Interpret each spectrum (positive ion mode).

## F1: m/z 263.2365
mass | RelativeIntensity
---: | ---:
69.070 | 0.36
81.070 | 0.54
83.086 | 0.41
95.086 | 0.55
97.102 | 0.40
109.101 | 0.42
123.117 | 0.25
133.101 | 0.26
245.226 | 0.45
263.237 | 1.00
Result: Fragment formulas: 109.101 C8H13+, 97.102 C7H13+, 95.086 C7H11+, 83.086 C6H11+, 81.070 C6H9+, 69.070 C5H9+. Composition C18H31O+; not identified further. Likely class: Fatty Acyls. Eluted at 1248 s.

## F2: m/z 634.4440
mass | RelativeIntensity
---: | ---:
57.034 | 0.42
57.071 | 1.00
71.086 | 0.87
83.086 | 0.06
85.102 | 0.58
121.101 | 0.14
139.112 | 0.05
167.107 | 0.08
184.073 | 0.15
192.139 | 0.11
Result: Small ions: 167.107 C10H15O2+, 121.101 C9H13+, 85.102 C6H13+, 83.086 C6H11+, 71.086 C5H11+, 57.034 C3H5O+. No confident formula. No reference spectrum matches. Eluted at 1250 s.

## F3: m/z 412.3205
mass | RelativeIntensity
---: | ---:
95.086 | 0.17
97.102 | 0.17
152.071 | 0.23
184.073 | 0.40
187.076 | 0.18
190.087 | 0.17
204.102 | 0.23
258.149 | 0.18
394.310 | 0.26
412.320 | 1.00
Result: Small ions: 97.102 C7H13+, 95.086 C7H11+. No confident formula. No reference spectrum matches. Eluted at 1250 s.

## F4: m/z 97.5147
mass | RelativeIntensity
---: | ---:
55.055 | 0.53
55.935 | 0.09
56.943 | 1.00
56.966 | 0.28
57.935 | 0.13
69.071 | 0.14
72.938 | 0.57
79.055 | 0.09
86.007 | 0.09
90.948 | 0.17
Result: No confident formula. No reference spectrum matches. Eluted at 1253 s.

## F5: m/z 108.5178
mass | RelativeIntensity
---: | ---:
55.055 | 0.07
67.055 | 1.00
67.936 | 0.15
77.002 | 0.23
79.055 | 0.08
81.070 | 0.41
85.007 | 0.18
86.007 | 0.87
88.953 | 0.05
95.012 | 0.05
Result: No confident formula. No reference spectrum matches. Eluted at 1259 s.

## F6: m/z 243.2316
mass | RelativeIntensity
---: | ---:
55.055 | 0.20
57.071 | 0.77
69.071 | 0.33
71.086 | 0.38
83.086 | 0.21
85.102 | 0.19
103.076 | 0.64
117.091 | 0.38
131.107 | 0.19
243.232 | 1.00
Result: Fragment formulas: 117.091 C6H13O2+, 103.076 C5H11O2+, 57.071 C4H9+. Ion C15H31O2+, likely [M+H]+ of C15H30O2; structure open. Likely class: Fatty Acyls. Eluted at 1262 s.
Candidates for C15H30O2 [M+H]+, with the chance of each: Pentadecanoic acid, CCCCCCCCCCCCCCC(=O)O (12%); Methyl tetradecanoate, CCCCCCCCCCCCCC(=O)OC (4%); something else (84%)

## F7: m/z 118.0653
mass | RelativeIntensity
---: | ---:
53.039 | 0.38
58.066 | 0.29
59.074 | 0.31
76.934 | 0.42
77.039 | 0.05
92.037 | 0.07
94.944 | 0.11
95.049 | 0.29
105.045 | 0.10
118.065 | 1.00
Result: Main product ions: 77.039 C6H5+, 53.039 C4H5+. Composition C8H8N+; not identified further. Eluted at 1264 s.

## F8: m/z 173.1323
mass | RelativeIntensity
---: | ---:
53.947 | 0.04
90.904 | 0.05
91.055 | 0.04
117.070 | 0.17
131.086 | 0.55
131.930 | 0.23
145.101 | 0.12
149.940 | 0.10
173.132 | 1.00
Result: Precursor loses C2H4 to 145.101, C3H6 to 131.086, C4H8 to 117.070. Best ion formula, uncertain: C13H17+. The call may need more than this one scan. Eluted at 1265 s.
Candidates, with the chance of each: 2-(5,6,7,8-tetrahydronaphthalen-2-yl)propan-2-ol, CC(C)(O)c1ccc2c(c1)CCCC2 as [M+H-H2O]+ (7%); 1,1,6-Trimethyl-1,2-dihydronaphthalene, Cc1ccc2c(c1)C=CCC2(C)C as [M+H]+ (4%); something else (89%)

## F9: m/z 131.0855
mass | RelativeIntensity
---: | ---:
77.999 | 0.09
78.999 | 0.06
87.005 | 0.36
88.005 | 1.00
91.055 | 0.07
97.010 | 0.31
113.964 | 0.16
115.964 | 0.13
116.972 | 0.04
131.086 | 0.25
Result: Best ion formula, uncertain: C10H11+. May be an in-source fragment. Much of the strong signal is not assigned to this ion. Eluted at 1265 s.

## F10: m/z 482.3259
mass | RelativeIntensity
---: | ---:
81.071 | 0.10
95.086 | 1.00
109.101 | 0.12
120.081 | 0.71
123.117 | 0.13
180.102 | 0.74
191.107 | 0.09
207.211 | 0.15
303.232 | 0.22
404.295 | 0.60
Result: Small ions: 123.117 C9H15+, 120.081 C8H10N+, 109.101 C8H13+, 95.086 C7H11+, 81.071 C6H9+. Commonly read as 120.081 (phenylalanine immonium), though other structures fit. No confident formula. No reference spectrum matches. Eluted at 1267 s.

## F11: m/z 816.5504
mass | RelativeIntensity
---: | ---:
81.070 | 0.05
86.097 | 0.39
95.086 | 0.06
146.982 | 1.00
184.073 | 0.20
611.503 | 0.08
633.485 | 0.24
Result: Fragments: 146.982 C2H5NaO4P+, 95.086 C7H11+, 86.097 C5H12N+. Ion C45H80NNaO8P+, likely [M+Na]+ of C45H80NO8P; structure open. Likely class: Glycerophospholipids. Eluted at 1268 s.

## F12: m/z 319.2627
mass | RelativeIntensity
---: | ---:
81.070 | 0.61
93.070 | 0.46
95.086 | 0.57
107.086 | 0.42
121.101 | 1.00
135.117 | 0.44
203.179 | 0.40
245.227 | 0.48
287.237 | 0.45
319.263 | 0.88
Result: Precursor loses CH4O to 287.237. Peaks explained: 245.227 C18H29+, 121.101 C9H13+, 95.086 C7H11+, 81.070 C6H9+. A weak lead: FA 20:3;O methyl ester, C21H36O3, [M+H-H2O]+. Eluted at 1272 s.

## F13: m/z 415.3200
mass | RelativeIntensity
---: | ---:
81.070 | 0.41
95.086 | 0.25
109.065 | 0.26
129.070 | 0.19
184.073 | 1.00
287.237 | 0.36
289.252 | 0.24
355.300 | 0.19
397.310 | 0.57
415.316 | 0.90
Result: Precursor loses H2O to 397.310, C2H4O2 to 355.300. Small ions: 129.070 C10H9+, 109.065 C7H9O+, 95.086 C7H11+, 81.070 C6H9+. No confident formula. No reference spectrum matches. Eluted at 1276 s.

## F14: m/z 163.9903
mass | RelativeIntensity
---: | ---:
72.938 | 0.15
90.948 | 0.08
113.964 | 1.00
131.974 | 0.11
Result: Likely inorganic or metal-containing ion. Eluted at 1277 s.

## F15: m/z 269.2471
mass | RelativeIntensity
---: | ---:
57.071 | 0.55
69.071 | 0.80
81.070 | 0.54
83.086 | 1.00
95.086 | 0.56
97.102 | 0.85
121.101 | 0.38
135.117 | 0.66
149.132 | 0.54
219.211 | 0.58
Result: Fragment formulas: 219.211 C16H27+, 135.117 C10H15+, 97.102 C7H13+, 95.086 C7H11+, 83.086 C6H11+, 69.071 C5H9+. Ion C17H33O2+, likely [M+H]+ of C17H32O2; structure open. Likely class: Fatty Acyls. Eluted at 1277 s.

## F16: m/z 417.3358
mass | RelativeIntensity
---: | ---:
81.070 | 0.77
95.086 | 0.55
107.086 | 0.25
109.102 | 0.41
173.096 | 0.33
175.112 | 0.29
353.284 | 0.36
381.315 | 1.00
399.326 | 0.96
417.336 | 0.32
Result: Assigned ions: 399.326 C27H43O2+, 81.070 C6H9+. Composition C27H45O3+; not identified further. Eluted at 1280 s.
Candidates for C27H44O3 [M+H]+, with the chance of each: Calcitriol, C=C1C(=CC=C2CCCC3(C)C2CCC3C(C)CCCC(C)(C)O)CC(O)CC1O (7%); C=C1CCC(O)C(O)C1=CC=C1CCCC2(C)C1CCC2C(C)CCCC(C)(C)O (5%); Tacalcitol, C=C1C(=CC=C2CCCC3(C)C2CCC3C(C)CCC(O)C(C)C)CC(O)CC1O (4%); something else (84%)

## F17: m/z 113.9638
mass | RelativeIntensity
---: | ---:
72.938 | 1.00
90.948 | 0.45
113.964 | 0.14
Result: Likely iron adduct ion: FeC2H4NO+. Eluted at 1281 s.

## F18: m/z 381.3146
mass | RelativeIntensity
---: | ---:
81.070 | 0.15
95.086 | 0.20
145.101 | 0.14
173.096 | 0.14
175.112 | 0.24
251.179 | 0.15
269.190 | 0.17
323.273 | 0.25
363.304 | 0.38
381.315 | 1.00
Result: Fragments: 175.112 C12H15O+, 145.101 C11H13+, 95.086 C7H11+, 81.070 C6H9+. Ion C27H41O+, likely [M+H-2H2O]+ of C27H44O3; structure open. Likely class: Steroids and steroid derivatives. Eluted at 1281 s.
Candidates for C27H44O3 [M+H-2H2O]+, with the chance of each: Calcitriol, C=C1C(=CC=C2CCCC3(C)C2CCC3C(C)CCCC(C)(C)O)CC(O)CC1O (9%); CC(CCCC(C)(C)O)C1CCC2C3=CC=C4CC(O)CC(O)C4(C)C3CCC21C (7%); DHCEO, CC(C)CCCC(C)C1CCC2C3=CC(=O)C4(O)CC(O)CCC4(C)C3CCC21C (4%); something else (80%)

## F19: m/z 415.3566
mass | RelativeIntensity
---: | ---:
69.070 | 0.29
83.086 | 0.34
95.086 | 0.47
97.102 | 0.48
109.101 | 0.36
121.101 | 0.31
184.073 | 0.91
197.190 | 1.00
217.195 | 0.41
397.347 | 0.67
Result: Small ions: 121.101 C9H13+, 109.101 C8H13+, 97.102 C7H13+, 95.086 C7H11+, 83.086 C6H11+, 69.070 C5H9+. No confident formula. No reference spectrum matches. Eluted at 1286 s.

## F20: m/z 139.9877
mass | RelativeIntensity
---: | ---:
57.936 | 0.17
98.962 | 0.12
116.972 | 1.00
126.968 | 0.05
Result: Likely inorganic or metal-containing ion. Eluted at 1287 s.

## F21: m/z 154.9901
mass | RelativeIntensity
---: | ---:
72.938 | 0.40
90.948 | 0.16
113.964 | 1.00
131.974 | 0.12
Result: Likely inorganic or metal-containing ion. Eluted at 1288 s.

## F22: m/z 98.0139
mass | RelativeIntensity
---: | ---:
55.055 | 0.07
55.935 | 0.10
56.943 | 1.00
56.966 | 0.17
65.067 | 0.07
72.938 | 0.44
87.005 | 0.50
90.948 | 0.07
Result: Likely inorganic or metal-containing ion. Eluted at 1291 s.

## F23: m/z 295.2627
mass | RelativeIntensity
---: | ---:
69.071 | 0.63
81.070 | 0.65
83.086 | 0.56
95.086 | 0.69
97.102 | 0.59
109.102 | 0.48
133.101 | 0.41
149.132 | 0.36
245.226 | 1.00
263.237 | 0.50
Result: Precursor loses CH4O to 263.237. Main product ions: 245.226 C18H29+, 95.086 C7H11+. A weak lead: FA 18:1;O methyl ester, C19H36O3, [M+H-H2O]+. Eluted at 1291 s.

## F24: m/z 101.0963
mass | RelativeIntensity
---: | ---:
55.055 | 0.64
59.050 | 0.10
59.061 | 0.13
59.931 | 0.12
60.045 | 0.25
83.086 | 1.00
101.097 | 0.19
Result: Precursor loses H2O to 83.086, C3H6 to 59.050, C2H6O to 55.055. Fragments: 83.086 C6H11+, 59.050 C3H7O+, 55.055 C4H7+. Ion C6H13O+, likely [M+H]+ of C6H12O; structure open. Eluted at 1294 s.
Candidates for C6H12O [M+H]+, with the chance of each: Ethyl isopropyl ketone, CCC(=O)C(C)C (12%); Methyl isobutyl ketone, CC(=O)CC(C)C (3%); something else (85%)

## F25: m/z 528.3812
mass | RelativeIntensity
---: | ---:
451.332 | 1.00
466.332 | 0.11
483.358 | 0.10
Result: Ranked ion formulas (unconfirmed): C29H55NO5P+, score 0.15. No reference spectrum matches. Eluted at 1295 s.

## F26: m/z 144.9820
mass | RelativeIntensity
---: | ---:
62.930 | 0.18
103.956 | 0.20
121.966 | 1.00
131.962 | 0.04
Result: Likely inorganic or metal-containing ion. Eluted at 1297 s.

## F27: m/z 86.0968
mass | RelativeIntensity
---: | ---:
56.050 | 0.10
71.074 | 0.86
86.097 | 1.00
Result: Best ion formula, uncertain: C5H12N+. Eluted at 1299 s.
Candidates, with the chance of each: n,n,n-trimethylethenaminium, C=C[N+](C)(C)C as [M]+ (17%); diethyl(methanidylidene)azanium, [CH-]=[N+](CC)CC as [M+H]+ (7%); N-ethenyl-N-methylethanamine, C=CN(C)CC as [M+H]+ (3%); something else (73%)

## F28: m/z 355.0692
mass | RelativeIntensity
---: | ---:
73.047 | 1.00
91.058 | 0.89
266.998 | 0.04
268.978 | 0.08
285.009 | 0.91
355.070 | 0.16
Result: Likely siloxane background ion. Eluted at 1301 s.

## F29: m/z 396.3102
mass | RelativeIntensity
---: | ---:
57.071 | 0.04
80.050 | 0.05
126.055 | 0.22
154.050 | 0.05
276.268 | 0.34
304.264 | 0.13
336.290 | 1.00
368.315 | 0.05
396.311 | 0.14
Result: Precursor loses C2H4O2 to 336.290. Main product ions: 304.264 C20H34NO+, 154.050 C7H8NO3+, 126.055 C6H8NO2+, 80.050 C5H6N+. Composition C23H42NO4+; not identified further. Eluted at 1302 s.

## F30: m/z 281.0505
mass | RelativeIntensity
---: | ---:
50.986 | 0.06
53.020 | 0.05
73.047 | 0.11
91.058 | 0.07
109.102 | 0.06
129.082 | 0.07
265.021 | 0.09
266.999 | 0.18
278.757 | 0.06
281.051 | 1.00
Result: Likely siloxane background ion. A better scan would help confirm this. Eluted at 1302 s.

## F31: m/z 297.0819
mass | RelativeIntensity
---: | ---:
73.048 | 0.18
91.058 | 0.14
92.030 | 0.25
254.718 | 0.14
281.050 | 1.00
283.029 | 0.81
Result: Likely siloxane background ion. Eluted at 1302 s.

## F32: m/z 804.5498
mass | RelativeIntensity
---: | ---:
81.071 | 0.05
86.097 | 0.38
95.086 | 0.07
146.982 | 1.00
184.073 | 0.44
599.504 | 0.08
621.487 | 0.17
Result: Ion C44H80NNaO8P+, likely [M+Na]+ of C44H80NO8P; structure open. Likely class: Glycerophospholipids. Eluted at 1305 s.

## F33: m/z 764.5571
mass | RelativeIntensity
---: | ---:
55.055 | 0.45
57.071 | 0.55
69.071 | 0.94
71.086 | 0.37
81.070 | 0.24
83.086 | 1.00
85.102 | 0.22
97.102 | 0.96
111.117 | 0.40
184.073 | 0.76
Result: Small ions: 111.117 C8H15+, 97.102 C7H13+, 85.102 C6H13+, 83.086 C6H11+, 81.070 C6H9+, 71.086 C5H11+, 69.071 C5H9+, 57.071 C4H9+. No confident formula. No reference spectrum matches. Eluted at 1305 s.

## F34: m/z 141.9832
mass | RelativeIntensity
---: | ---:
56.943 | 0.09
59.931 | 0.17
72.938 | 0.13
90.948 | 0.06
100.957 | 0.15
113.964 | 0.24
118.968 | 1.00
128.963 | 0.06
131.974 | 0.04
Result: Likely inorganic or metal-containing ion. Eluted at 1307 s.

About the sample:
Organism or sample type: Caenorhabditis elegans
MS platform: Q Exactive HF
Study design: Comparative metabolomics of C. elegans mutants lacking lysosome-related organelles (glo-1) or carboxylesterases (cest genes) against wild type, to find which modular ascarosides and glucosides depend on them. Worm body (endo) and spent medium (exo) extracts were analysed.
Genotype: wild type (N2)
Method: MS2 acquisition: top5
Material: worm body (endo-metabolome)
Dataset: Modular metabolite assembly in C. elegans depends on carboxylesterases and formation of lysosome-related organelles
